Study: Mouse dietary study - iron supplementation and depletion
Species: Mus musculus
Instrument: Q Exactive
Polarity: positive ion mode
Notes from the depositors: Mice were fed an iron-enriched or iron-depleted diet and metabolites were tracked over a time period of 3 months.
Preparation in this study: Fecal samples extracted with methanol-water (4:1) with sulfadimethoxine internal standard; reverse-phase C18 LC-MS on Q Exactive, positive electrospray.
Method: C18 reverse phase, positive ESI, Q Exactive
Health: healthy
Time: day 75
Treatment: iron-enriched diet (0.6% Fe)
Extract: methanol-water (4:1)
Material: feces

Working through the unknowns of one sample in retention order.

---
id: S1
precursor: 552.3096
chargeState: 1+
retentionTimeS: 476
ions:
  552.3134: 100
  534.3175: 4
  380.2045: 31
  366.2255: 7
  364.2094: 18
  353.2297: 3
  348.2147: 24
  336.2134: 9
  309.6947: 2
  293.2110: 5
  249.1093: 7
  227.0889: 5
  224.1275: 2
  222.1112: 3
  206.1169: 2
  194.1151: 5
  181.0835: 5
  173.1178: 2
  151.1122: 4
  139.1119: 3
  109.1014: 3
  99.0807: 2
Fragments with one fitting formula: 109.1014 C8H13+, 99.0807 C6H11O+.

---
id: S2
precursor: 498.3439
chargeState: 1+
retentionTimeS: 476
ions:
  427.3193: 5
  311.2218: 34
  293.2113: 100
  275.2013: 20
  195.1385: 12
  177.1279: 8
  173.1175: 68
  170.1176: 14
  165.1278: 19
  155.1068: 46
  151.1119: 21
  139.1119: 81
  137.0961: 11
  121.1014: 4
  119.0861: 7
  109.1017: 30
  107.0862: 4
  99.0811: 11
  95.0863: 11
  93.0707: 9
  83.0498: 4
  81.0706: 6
Tentative composition C27H48NO7+.
Fragment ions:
- 81.0706: C6H9+
- 83.0498: C5H7O+
- 93.0707: C7H9+
- 95.0863: C7H11+
- 99.0811: C6H11O+
- 107.0862: C8H11+
- 109.1017: C8H13+
- 119.0861: C9H11+
- 121.1014: C9H13+
- 137.0961: C9H13O+
- 139.1119: C9H15O+
- 151.1119: C10H15O+
- 155.1068: C9H15O2+
- 165.1278: C11H17O+
- 170.1176: C9H16NO2+
- 173.1175: C9H17O3+
- 177.1279: C12H17O+
- 195.1385: C12H19O2+
- 275.2013: C18H27O2+
- 293.2113: C18H29O3+
- 311.2218: C18H31O4+ (C9H17NO3 lost)

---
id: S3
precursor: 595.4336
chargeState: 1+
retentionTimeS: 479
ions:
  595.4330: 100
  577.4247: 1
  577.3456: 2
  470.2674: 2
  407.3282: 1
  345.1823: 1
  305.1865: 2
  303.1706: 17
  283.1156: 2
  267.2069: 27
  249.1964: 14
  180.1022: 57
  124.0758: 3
Ranked ion formulas (unconfirmed): C33H59N2O7+, score 0.66. The first would be C33H58N2O7 as [M+H]+. Assuming C33H59N2O7+: fragment formulas: 303.1706 C17H23N2O3+, 267.2069 C15H27N2O2+, 249.1964 C15H25N2O+, 180.1022 C10H14NO2+, 124.0758 C7H10NO+.

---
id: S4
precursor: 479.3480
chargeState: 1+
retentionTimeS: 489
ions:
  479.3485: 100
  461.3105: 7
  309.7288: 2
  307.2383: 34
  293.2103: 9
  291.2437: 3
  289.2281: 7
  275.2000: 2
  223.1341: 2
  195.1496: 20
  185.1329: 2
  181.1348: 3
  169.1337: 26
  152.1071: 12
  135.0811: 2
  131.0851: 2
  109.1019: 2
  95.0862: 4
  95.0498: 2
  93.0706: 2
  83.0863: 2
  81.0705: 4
Ranked ion formulas (unconfirmed): C27H47N2O5+, score 0.58. Assuming C27H47N2O5+: main product ions: 307.2383 C18H31N2O2+, 291.2437 C18H31N2O+, 289.2281 C18H29N2O+, 223.1341 C13H19O3+, 195.1496 C11H19N2O+, 185.1329 C14H17+, 181.1348 C10H17N2O+, 169.1337 C9H17N2O+, 152.1071 C9H14NO+, 135.0811 C9H11O+, 131.0851 C10H11+, 109.1019 C8H13+, 95.0862 C7H11+, 95.0498 C6H7O+, 93.0706 C7H9+, 83.0863 C6H11+, 81.0705 C6H9+.

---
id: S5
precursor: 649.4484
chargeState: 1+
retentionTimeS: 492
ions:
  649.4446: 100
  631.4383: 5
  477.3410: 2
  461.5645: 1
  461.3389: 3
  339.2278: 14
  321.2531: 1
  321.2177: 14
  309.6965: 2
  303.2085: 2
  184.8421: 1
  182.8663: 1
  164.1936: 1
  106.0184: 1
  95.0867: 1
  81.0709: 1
Precursor loses H2O to 631.4383. Fragments with one fitting formula: 95.0867 C7H11+, 81.0709 C6H9+.

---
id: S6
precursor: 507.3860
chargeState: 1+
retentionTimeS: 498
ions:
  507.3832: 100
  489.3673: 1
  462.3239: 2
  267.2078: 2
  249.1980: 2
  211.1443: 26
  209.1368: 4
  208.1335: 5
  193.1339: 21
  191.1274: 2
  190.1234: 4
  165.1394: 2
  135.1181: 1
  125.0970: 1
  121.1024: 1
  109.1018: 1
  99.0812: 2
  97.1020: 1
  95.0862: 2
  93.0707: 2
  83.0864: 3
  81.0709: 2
Fragments with one fitting formula: 165.1394 C10H17N2+, 99.0812 C6H11O+, 95.0862 C7H11+, 93.0707 C7H9+, 83.0864 C6H11+, 81.0709 C6H9+.

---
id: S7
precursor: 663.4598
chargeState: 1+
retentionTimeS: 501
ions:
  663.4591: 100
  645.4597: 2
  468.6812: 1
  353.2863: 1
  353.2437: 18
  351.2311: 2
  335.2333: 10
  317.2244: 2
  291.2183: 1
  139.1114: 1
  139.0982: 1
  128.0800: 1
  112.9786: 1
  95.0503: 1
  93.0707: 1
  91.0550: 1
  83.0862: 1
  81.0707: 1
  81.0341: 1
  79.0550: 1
Fragments with one fitting formula: 93.0707 C7H9+, 83.0862 C6H11+, 81.0707 C6H9+, 79.0550 C6H7+.

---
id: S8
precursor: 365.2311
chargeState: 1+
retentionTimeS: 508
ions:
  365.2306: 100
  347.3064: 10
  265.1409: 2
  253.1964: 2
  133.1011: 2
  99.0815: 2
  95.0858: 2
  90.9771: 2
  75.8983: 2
Fragments with one fitting formula: 133.1011 C10H13+, 99.0815 C6H11O+, 95.0858 C7H11+.

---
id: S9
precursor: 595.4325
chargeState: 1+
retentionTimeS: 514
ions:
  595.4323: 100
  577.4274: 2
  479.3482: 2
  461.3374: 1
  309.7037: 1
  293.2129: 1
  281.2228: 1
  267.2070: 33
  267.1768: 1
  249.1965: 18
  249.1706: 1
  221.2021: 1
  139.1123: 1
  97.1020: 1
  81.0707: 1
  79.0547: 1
Ranked ion formulas (unconfirmed): C33H59N2O7+, score 0.45.

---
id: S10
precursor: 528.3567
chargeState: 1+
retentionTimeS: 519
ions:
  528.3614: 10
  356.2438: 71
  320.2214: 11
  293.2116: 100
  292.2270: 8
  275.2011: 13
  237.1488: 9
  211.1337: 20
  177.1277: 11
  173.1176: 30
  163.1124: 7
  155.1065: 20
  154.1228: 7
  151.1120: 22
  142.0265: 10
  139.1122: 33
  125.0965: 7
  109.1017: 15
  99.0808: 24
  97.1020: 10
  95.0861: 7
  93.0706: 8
Fragments with one fitting formula: 163.1124 C11H15O+, 125.0965 C8H13O+, 109.1017 C8H13+, 99.0808 C6H11O+, 97.1020 C7H13+, 95.0861 C7H11+, 93.0706 C7H9+.

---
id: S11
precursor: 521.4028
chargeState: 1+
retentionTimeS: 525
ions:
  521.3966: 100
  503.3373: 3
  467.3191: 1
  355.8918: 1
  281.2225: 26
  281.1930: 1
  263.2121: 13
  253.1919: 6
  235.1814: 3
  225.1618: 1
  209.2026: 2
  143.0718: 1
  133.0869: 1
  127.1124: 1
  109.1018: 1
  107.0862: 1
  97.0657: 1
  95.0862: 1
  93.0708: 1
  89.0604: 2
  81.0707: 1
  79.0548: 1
Fragments with one fitting formula: 133.0869 C6H13O3+, 89.0604 C4H9O2+, 81.0707 C6H9+.

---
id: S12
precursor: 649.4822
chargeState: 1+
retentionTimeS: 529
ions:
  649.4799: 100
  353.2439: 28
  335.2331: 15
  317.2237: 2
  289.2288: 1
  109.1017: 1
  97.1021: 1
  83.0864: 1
Ranked ion formulas (unconfirmed): C34H69N2O7S+, score 0.64. Assuming C34H69N2O7S+: fragment formulas: 353.2439 C19H33N2O4+, 335.2331 C19H31N2O3+, 317.2237 C19H29N2O2+.

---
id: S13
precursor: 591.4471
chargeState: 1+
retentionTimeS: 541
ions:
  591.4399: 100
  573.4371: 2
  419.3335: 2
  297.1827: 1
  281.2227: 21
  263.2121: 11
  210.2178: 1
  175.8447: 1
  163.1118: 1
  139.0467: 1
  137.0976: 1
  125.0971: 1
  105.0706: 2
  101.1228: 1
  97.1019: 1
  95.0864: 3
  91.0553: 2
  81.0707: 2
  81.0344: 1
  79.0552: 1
Ranked ion formulas (unconfirmed): C33H59N4O5+, score 0.18. Fragments with one fitting formula: 125.0971 C8H13O+, 105.0706 C8H9+, 97.1019 C7H13+, 95.0864 C7H11+, 91.0553 C7H7+, 81.0707 C6H9+, 81.0344 C5H5O+, 79.0552 C6H7+.

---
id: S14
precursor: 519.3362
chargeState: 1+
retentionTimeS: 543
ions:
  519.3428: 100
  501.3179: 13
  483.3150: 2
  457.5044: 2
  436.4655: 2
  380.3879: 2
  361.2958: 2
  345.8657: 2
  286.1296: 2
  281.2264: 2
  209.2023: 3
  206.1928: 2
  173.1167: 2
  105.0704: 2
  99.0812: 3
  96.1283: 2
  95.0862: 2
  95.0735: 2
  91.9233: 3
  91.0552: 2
Precursor loses 2 H2O to 483.3150. Fragments with one fitting formula: 105.0704 C8H9+, 99.0812 C6H11O+, 95.0862 C7H11+, 91.0552 C7H7+.

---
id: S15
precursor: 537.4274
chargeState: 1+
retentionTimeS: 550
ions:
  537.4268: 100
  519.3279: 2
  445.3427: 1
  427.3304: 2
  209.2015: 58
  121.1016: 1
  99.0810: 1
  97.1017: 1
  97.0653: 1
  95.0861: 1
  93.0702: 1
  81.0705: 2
Ranked ion formulas (unconfirmed): C31H57N2O5+, score 0.41.

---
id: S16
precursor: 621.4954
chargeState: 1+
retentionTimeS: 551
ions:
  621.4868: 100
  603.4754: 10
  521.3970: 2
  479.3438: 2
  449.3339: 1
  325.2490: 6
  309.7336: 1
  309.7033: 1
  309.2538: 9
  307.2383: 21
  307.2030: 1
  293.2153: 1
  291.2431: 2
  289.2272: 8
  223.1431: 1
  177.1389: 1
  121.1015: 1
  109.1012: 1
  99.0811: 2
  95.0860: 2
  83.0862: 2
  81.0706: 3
Fragments with one fitting formula: 121.1015 C9H13+, 109.1012 C8H13+, 99.0811 C6H11O+, 95.0860 C7H11+, 83.0862 C6H11+, 81.0706 C6H9+.

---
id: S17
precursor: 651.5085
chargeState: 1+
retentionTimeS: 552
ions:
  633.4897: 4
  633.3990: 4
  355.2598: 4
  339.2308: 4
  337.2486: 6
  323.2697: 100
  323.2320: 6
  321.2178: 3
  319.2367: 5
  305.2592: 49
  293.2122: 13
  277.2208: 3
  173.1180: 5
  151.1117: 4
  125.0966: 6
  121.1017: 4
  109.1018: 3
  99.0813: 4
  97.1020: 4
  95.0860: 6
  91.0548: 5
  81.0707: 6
Fragments with one fitting formula: 125.0966 C8H13O+, 95.0860 C7H11+, 81.0707 C6H9+.

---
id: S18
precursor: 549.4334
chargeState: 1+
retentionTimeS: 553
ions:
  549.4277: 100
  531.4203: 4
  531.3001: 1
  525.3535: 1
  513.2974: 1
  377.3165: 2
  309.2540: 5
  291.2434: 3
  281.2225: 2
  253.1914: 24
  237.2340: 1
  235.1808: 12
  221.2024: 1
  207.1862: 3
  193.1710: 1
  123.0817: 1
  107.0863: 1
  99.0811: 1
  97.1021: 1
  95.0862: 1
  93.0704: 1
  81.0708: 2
Fragments with one fitting formula: 107.0863 C8H11+, 99.0811 C6H11O+, 93.0704 C7H9+, 81.0708 C6H9+.

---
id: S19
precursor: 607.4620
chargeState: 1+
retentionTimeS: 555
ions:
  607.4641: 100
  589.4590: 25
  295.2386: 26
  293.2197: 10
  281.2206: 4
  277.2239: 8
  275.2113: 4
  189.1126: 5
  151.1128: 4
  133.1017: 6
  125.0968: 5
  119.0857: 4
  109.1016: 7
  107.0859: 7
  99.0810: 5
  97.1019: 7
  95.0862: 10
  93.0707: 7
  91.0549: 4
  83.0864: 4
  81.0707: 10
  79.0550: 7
Fragments with one fitting formula: 151.1128 C10H15O+, 133.1017 C10H13+, 125.0968 C8H13O+, 119.0857 C9H11+, 109.1016 C8H13+, 107.0859 C8H11+, 99.0810 C6H11O+, 97.1019 C7H13+, 95.0862 C7H11+, 93.0707 C7H9+, 91.0549 C7H7+, 83.0864 C6H11+, 81.0707 C6H9+, 79.0550 C6H7+. Commonly read as 91.0549 (benzyl or tropylium), though other structures fit.

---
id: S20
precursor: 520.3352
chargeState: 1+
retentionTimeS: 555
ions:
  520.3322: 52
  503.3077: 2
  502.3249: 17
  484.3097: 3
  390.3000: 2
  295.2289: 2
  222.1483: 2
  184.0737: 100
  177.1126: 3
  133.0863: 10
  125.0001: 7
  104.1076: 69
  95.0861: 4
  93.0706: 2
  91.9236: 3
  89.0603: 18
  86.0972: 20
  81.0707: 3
Precursor loses H2O to 502.3249. Fragments with one fitting formula: 104.1076 C5H14NO+, 89.0603 C4H9O2+, 86.0972 C5H12N+. Commonly read as 104.1076 (choline), 89.0603 (polyethylene glycol unit), though other structures fit.

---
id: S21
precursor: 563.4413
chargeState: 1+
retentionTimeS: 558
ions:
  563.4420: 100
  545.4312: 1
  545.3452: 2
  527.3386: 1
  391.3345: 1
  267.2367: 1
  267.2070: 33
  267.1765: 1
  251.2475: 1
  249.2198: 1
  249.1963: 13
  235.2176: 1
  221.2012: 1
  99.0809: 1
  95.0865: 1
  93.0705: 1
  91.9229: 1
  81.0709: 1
Ranked ion formulas (unconfirmed): C33H59N2O5+, score 0.73. The first would be C33H58N2O5 as [M+H]+. Assuming C33H59N2O5+: fragment formulas: 267.2070 C15H27N2O2+, 249.1963 C15H25N2O+, 235.2176 C15H27N2+, 81.0709 C6H9+.

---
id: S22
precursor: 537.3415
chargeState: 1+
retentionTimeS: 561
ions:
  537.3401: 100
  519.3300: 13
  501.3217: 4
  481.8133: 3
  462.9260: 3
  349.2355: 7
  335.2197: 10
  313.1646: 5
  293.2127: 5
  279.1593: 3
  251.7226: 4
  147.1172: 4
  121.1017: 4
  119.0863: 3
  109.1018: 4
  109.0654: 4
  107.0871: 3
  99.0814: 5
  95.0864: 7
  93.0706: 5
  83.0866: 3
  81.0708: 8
Ranked ion formulas (unconfirmed): C28H50NaO8+, score 0.44. Precursor loses 2 H2O to 501.3217. Fragments with one fitting formula: 147.1172 C11H15+, 121.1017 C9H13+, 119.0863 C9H11+, 109.1018 C8H13+, 109.0654 C7H9O+, 99.0814 C6H11O+, 95.0864 C7H11+, 93.0706 C7H9+, 83.0866 C6H11+, 81.0708 C6H9+.
